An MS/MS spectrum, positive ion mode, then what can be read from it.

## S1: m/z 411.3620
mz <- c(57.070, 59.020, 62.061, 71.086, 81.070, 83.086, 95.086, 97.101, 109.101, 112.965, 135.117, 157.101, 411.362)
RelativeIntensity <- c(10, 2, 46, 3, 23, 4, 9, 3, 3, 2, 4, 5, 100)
Best ion formula, uncertain: C29H47O+. A better scan would help confirm this. Estimated probability 0.82. Eluted at 6.4 min.
Possible structures for C29H46O [M+H]+ (probability): 0.09 C=C1C(=O)CC2CCC3(C)C4CCC5(C)C(C(C)CCCC(C)C)CCC5C4CC123; 0.08 C=C1C(=C)C2(C)C(CCC3C4CCC(C(C)CCCC(C)C)C4(C)CCC32)CC1=O; 0.07 Stigmasta-3,5-dien-7-one, CCC(CCC(C)C1CCC2C3C(=O)C=C4C=CCCC4(C)C3CCC12C)C(C)C; 0.04 CCC(CCC(C)C1CCC2C3CC=C4CC(=O)C=CC4(C)C3CCC12C)C(C)C; 0.72 none of these
Assigned peaks: 57.070 C4H9+; 71.086 C5H11+; 81.070 C6H9+; 83.086 C6H11+; 95.086 C7H11+; 97.101 C7H13+; 109.101 C8H13+; 135.117 C10H15+; 157.101 C12H13+; 411.362 C29H47O+ (precursor)

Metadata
Organism or sample type: Homo sapiens
Acquired on: Q Exactive
Time: day 1
Material: feces
Extract: ethanol-water (9:1)
Method: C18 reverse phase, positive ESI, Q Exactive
